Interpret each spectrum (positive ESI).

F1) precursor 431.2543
112.9997 (292, CH6O4P+), 113.9632 (279), 115.9633 (132), 116.9657 (72), 154.9975 (83), 169.0248 (999, C4H10O5P+), 170.0289 (117), 171.0305 (123), 183.0650 (74), 193.0650 (76, C14H9O+), 193.9176 (95), 211.9301 (110), 263.1062 (76), 269.1535 (81), 270.1557 (84), 285.1505 (87), 287.1659 (139), 369.1149 (83)
Result: Tentative composition C22H40O6P+. This ion alone may not settle the call. Estimated probability 0.87. Elutes at 553 s.

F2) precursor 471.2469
112.9992 (112), 113.9614 (134), 115.9622 (150), 131.9736 (88), 134.9827 (89), 135.1141 (72), 140.0014 (81), 168.9572 (80), 183.0417 (72), 193.9216 (154), 209.0180 (180, C4H11NaO6P+), 211.9288 (100), 269.1466 (98), 287.1670 (312), 337.2717 (440), 338.2707 (158), 377.2673 (77, C21H38NaO4+), 471.2467 (999, C22H41NaO7P+ precursor)
Result: Likely formula C22H41O7P ([M+Na]+, ion C22H41NaO7P+). This ion alone may not settle the call. Estimated probability 0.82. Elutes at 555 s.

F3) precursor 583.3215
91.9146 (114), 95.0864 (148, C7H11+), 98.9831 (252, H4O4P+), 155.0096 (999, C3H8O5P+), 156.0143 (133), 161.0449 (99, C6H9O5+), 171.1242 (106), 177.1122 (98, C8H17O4+), 184.0730 (187), 213.9545 (102), 249.2551 (159, C18H33+), 284.0693 (106), 297.1332 (112, C15H21O6+), 341.3004 (472), 421.2711 (131, C21H42O6P+), 432.2394 (110), 463.9143 (98), 558.0217 (155)
Result: Tentative composition C27H52O11P+. A better scan would help confirm this. Estimated probability 0.75. Elutes at 561 s.

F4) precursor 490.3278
95.0869 (121), 136.0177 (108), 142.0228 (118), 151.1444 (92), 155.0111 (182), 175.1521 (94), 220.2001 (179), 240.9516 (152), 266.8662 (94), 318.3157 (999, C22H40N+), 319.3167 (326), 319.3542 (113), 336.3243 (626, C22H42NO+), 383.1550 (106), 416.2932 (278, C22H43NO4P+), 417.2905 (175), 419.1728 (97), 490.3300 (391, C25H49NO6P+ precursor)
Result: A weak lead: LPE O-20:3, C25H48NO6P, [M+H]+. Estimated probability 0.59. Elutes at 561 s.

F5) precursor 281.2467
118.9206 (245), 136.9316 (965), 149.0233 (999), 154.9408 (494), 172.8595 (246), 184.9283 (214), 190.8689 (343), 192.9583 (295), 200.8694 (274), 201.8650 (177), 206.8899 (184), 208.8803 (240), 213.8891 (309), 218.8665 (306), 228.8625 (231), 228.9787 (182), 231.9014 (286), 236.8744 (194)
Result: Tentative composition C18H33O2+. Some main peaks are unassigned, so the spectrum may be mixed. Elutes at 563 s.

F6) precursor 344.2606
109.1017 (82, C8H13+), 116.0522 (100, C5H10NS+), 125.1263 (62), 185.9440 (64), 204.9180 (62), 239.9411 (63), 240.2658 (999, C16H34N+), 241.2743 (174), 250.2505 (62, C17H32N+), 252.2641 (118), 255.2160 (100), 257.8128 (65), 292.8354 (96), 298.2546 (649, C18H36NS+), 299.2547 (84), 301.2019 (63), 327.2285 (259), 344.2599 (283, C19H38NO2S+ precursor)
Result: Tentative composition C19H38NO2S+. A better scan would help confirm this. Estimated probability 0.74. Elutes at 575 s.

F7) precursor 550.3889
104.1076 (208, C5H14NO+), 125.0003 (67, C2H6O4P+), 184.0741 (999), 184.9312 (36), 185.0770 (38), 209.9377 (56), 211.9187 (70), 227.9481 (55), 229.9277 (100), 230.9345 (45), 239.9482 (49), 247.9407 (52), 255.9430 (31), 258.1084 (26), 285.9550 (173), 367.3227 (44), 532.3776 (49, C28H55NO6P+), 550.3875 (187, C28H57NO7P+ precursor)
Result: A weak lead: LPC 20:1, C28H56NO7P, [M+H]+. Estimated probability 0.61. Elutes at 580 s.

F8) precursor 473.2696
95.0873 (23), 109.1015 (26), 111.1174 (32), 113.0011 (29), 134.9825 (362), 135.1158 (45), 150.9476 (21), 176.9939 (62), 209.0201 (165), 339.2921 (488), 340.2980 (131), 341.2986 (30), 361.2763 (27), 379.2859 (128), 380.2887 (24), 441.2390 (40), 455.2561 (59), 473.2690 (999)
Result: Losses from the precursor: H2O to 455.2561. Fragments with one fitting formula: 111.1174 C8H15+, 109.1015 C8H13+. No formula scored well. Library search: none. Elutes at 583 s.

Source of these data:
Sample origin: Homo sapiens
MS platform: maXis
Preparation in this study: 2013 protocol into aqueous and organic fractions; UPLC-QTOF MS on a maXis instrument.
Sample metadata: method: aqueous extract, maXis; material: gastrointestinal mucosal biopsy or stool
Dataset: Human dataset
